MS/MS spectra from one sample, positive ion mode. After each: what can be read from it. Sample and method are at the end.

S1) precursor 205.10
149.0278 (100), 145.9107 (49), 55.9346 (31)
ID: Likely inorganic or metal-containing ion. A better scan would help confirm this. Retention time: 0.3 min.

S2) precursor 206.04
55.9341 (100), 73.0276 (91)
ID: Likely inorganic or metal-containing ion. A better scan would help confirm this. Retention time: 0.4 min.

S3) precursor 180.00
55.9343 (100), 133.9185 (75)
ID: Likely inorganic or metal-containing ion. A better scan would help confirm this. Retention time: 0.4 min.

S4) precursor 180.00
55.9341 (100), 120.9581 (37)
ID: Likely inorganic or metal-containing ion. A better scan would help confirm this. Retention time: 0.4 min.

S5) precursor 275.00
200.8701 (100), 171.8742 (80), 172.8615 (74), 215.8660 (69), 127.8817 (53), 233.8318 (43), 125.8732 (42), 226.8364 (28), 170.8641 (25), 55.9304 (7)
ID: Likely inorganic or metal-containing ion. A better scan would help confirm this. Retention time: 0.4 min.

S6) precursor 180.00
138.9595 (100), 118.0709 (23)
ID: Likely inorganic or metal-containing ion. A better scan would help confirm this. Retention time: 0.5 min.

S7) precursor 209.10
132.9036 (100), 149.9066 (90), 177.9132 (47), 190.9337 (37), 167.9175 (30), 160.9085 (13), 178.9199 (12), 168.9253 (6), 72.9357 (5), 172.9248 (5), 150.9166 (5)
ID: Likely inorganic or metal-containing ion. Retention time: 0.5 min.

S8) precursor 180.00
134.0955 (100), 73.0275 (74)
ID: Likely inorganic or metal-containing ion. A better scan would help confirm this. Retention time: 0.5 min.

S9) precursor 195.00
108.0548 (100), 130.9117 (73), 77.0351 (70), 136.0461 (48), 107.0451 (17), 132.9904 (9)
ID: Likely inorganic or metal-containing ion. A better scan would help confirm this. Retention time: 0.5 min.

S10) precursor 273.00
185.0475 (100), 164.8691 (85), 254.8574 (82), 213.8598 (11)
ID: Likely inorganic or metal-containing ion. A better scan would help confirm this. Retention time: 0.5 min.

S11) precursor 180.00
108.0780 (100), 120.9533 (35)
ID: Likely inorganic or metal-containing ion. A better scan would help confirm this. Retention time: 0.6 min.

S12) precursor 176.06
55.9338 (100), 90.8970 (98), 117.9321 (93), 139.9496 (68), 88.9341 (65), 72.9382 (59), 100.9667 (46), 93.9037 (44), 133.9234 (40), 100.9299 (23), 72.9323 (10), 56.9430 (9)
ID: Likely inorganic or metal-containing ion. A better scan would help confirm this. Retention time: 0.6 min.

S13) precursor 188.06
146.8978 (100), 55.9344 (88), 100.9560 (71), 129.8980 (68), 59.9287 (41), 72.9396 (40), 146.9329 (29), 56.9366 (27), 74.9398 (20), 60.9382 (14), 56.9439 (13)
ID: Likely inorganic or metal-containing ion. Retention time: 0.6 min.

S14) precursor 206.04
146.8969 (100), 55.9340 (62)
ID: Likely inorganic or metal-containing ion. A better scan would help confirm this. Retention time: 0.6 min.

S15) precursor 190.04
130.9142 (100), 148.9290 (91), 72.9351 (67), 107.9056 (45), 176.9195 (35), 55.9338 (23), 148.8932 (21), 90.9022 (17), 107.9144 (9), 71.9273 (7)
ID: Likely inorganic or metal-containing ion. A better scan would help confirm this. Retention time: 0.7 min.

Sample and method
Organism or sample type: Mus musculus
Mass spectrometer: ABI Sciex 5600 TripleTOF
Material: serum
Treatment: none (chow diet)
Genotype: wild type
This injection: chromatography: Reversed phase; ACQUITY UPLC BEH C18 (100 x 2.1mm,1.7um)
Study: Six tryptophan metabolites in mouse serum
